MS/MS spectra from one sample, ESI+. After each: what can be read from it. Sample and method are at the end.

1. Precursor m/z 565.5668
275.2587 68
281.2955 118 C18H37N2+
282.2776 855 C18H36NO+
282.3101 99
283.2798 147
284.2922 90 C18H38NO+
299.3036 246 C18H39N2O+
300.3054 95
309.3304 247 C20H41N2+
310.3075 774 C20H40NO+
311.3144 183
342.7777 63
563.4232 73
565.5670 999 precursor
ID: [M+H]+ of C36H72N2O2; probably N-[2-(hexadecanoylamino)ethyl]octadecanamide, CCCCCCCCCCCCCCCCCC(=O)NCCNC(=O)CCCCCCCCCCCCCCC or a near isomer. Class: Fatty Acyls. This scan alone may not settle the call. (p = 0.74). Retention 8.5 min.
Candidates for C36H72N2O2 [M+H]+, with the chance of each: N-[2-(hexadecanoylamino)ethyl]octadecanamide, CCCCCCCCCCCCCCCCCC(=O)NCCNC(=O)CCCCCCCCCCCCCCC (74%); other (26%)

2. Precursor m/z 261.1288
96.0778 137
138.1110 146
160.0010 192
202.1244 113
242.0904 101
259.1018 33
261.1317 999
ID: Tentative composition C10H22NaO6+. Another ion of the same compound would help confirm this. Retention 9.4 min.

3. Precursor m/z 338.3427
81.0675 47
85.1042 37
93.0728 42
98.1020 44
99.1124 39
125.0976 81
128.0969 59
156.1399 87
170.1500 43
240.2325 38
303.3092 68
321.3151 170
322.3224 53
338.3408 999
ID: C22H44NO+; most likely C22H43NO as [M+H]+. No structure assigned. Retention 8.4 min.

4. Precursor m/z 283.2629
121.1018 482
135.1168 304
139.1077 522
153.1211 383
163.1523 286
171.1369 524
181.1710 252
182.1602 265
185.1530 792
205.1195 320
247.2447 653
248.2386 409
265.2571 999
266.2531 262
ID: The ion is C18H35O2+. Much of the strong signal is not assigned to this ion. Retention 7.7 min.

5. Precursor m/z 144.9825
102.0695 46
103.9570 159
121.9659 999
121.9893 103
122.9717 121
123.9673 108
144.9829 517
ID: The ion is C5H2N2NaS+. This scan alone may not settle the call. Much of the strong signal is not assigned to this ion. Retention 9.3 min.

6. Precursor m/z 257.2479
85.1029 91 C6H13+
101.0612 100 C5H9O2+
173.1525 80 C10H21O2+ loss of C6H12
187.1701 58 C11H23O2+ loss of C5H10
200.1355 56
215.2035 58
215.9922 78
216.2072 96
233.8947 52
233.9307 76
235.9098 9
257.2472 999 precursor
ID: C16H33O2+; most likely C16H32O2 as [M+H]+. No structure assigned. Class: Fatty Acyls. (p = 0.74). Retention 7.5 min.
Candidates for C16H32O2 [M+H]+, with the chance of each: Hexyl decanoate, CCCCCCCCCC(=O)OCCCCCC (43%); Tetradecyl acetate, CCCCCCCCCCCCCCOC(C)=O (7%); Pentyl Undecanoate, CCCCCCCCCCC(=O)OCCCCC (5%); 3-methylbutyl undecanoate, CCCCCCCCCCC(=O)OCCC(C)C (4%); propan-2-yl tridecanoate, CCCCCCCCCCCCC(=O)OC(C)C (4%); other (37%)

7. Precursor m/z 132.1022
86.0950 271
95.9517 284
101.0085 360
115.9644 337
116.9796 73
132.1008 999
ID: C6H14NO2+; most likely C6H13NO2 as [M+H]+. No structure assigned. Retention 8.6 min.

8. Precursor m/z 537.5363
184.8870 41
230.0553 47
253.0398 55
281.2921 140 C18H37N2+
282.2805 999 C18H36NO+
283.2798 154
284.2800 57
299.3036 171 C18H39N2O+
537.5328 608 precursor
ID: Tentatively N-[2-(hexadecanoylamino)ethyl]hexadecanamide, CCCCCCCCCCCCCCCC(=O)NCCNC(=O)CCCCCCCCCCCCCCC or a related isomer (C34H68N2O2, [M+H]+). Class: Fatty Acyls. (p = 0.69). Retention 8.8 min.
Candidates for C34H68N2O2 [M+H]+, with the chance of each: N-[2-(hexadecanoylamino)ethyl]hexadecanamide, CCCCCCCCCCCCCCCC(=O)NCCNC(=O)CCCCCCCCCCCCCCC (69%); other (31%)

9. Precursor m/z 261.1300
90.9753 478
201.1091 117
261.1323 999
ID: The ion is C10H22NaO6+. Another ion of the same compound would help confirm this. Retention 9.2 min.

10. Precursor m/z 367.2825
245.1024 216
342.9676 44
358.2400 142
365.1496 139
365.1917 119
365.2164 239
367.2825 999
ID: The ion is C20H40NaO4+. Another ion of the same compound would help confirm this. Retention 7.7 min.

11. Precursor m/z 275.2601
89.0594 154
97.0989 99
237.2202 57
239.2345 96 C16H31O+ loss of 2 H2O
257.2476 999 C16H33O2+ loss of H2O
258.2485 213
275.2567 126 precursor
ID: C16H35O3+; most likely C16H34O3 as [M+H]+. No structure assigned. (p = 0.74). Retention 7.5 min.

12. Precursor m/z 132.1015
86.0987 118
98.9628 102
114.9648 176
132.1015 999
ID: Tentative composition C6H14NO2+. Retention 9.4 min.

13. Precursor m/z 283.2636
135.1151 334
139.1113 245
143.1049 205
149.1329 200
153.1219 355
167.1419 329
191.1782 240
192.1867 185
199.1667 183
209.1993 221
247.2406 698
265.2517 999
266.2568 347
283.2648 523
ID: The ion is C18H35O2+. Retention 7.7 min.

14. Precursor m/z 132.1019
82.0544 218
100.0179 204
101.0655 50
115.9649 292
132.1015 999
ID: The ion is C6H14NO2+. Retention 9.2 min.

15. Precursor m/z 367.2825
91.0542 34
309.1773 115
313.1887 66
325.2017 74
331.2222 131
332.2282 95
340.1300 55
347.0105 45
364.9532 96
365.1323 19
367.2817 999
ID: Tentative composition C20H40NaO4+. Another ion of the same compound would help confirm this. Retention 7.5 min.

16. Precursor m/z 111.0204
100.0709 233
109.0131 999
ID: Tentative composition C2H8O3P+. This scan alone may not settle the call. Retention 8.1 min.

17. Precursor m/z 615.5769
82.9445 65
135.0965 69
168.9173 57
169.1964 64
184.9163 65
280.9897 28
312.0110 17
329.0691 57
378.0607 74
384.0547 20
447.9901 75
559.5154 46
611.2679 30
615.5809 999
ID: Tentative composition C38H76N2NaO2+. Another ion of the same compound would help confirm this. Retention 9.4 min.

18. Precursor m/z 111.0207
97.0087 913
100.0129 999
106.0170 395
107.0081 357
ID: Tentative composition C2H8O3P+. This scan alone may not settle the call. Much of the strong signal is not assigned to this ion. Retention 8.1 min.

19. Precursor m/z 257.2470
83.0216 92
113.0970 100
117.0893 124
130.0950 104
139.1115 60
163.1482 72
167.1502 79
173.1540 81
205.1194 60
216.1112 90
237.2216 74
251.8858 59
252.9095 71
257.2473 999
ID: The ion is C16H33O2+. This scan alone may not settle the call. Retention 7.6 min.

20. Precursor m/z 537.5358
281.2936 134 C18H37N2+
282.2799 765 C18H36NO+
283.2825 111
299.3083 118 C18H39N2O+
300.3152 52
537.5372 999 precursor
ID: Tentatively N-[2-(hexadecanoylamino)ethyl]hexadecanamide, CCCCCCCCCCCCCCCC(=O)NCCNC(=O)CCCCCCCCCCCCCCC or a related isomer (C34H68N2O2, [M+H]+). Class: Fatty Acyls. (p = 0.67). Retention 8.9 min.
Candidates for C34H68N2O2 [M+H]+, with the chance of each: N-[2-(hexadecanoylamino)ethyl]hexadecanamide, CCCCCCCCCCCCCCCC(=O)NCCNC(=O)CCCCCCCCCCCCCCC (67%); other (33%)

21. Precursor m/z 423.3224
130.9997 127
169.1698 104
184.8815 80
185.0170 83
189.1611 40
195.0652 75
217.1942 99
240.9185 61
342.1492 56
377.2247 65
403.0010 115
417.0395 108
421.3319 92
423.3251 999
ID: Tentative composition C27H44NaO2+. Another ion of the same compound would help confirm this. Retention 8.2 min.

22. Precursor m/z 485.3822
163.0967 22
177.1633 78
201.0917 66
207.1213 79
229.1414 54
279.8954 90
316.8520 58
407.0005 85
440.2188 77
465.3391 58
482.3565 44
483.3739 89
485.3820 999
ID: The ion is C26H54NaO6+. Another ion of the same compound would help confirm this. Retention 7.9 min.

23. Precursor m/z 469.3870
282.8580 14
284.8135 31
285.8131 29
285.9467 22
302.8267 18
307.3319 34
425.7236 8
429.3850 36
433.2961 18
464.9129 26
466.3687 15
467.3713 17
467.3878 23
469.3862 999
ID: The ion is C26H54NaO5+. Another ion of the same compound would help confirm this. Retention 8.6 min.

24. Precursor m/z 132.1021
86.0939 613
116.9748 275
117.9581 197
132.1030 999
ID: The ion is C6H14NO2+. Retention 9.2 min.

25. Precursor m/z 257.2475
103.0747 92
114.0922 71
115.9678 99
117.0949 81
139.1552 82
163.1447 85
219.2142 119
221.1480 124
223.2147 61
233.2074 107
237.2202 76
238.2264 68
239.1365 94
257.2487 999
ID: Tentative composition C16H33O2+. This scan alone may not settle the call. Retention 7.6 min.

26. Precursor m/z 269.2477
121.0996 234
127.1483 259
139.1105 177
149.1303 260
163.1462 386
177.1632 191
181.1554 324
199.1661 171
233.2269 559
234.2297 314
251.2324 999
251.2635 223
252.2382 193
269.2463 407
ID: The ion is C17H33O2+. Much of the strong signal is not assigned to this ion. Retention 7.5 min.

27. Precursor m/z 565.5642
281.2977 228 C18H37N2+
282.2791 999 C18H36NO+
283.2810 155
299.3063 62 C18H39N2O+
309.3198 94
310.3101 651 C20H40NO+
311.3143 108
321.2543 42
327.3367 92 C20H43N2O+
328.3504 132
381.2610 65
542.1848 52
563.4091 48
565.5615 858 precursor
ID: [M+H]+ of C36H72N2O2; probably N-[2-(hexadecanoylamino)ethyl]octadecanamide, CCCCCCCCCCCCCCCCCC(=O)NCCNC(=O)CCCCCCCCCCCCCCC or a near isomer. Class: Fatty Acyls. This scan alone may not settle the call. (p = 0.74). Retention 8.6 min.
Candidates for C36H72N2O2 [M+H]+, with the chance of each: N-[2-(hexadecanoylamino)ethyl]octadecanamide, CCCCCCCCCCCCCCCCCC(=O)NCCNC(=O)CCCCCCCCCCCCCCC (74%); other (26%)

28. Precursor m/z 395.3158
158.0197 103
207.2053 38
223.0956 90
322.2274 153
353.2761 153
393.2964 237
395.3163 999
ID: Tentative composition C24H43O4+. This scan alone may not settle the call. Retention 8.2 min.

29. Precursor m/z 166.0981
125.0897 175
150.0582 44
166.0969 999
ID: Tentative composition C8H12N3O+. This scan alone may not settle the call. Retention 8.8 min.

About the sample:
Organism: Homo sapiens
Acquired on: maXis
Method: C18 reverse phase, ESI positive, maXis
Material: facial skin swab
Extract: ethanol-water 1:1
Clinical group: healthy
Title: Shiseido skin samples
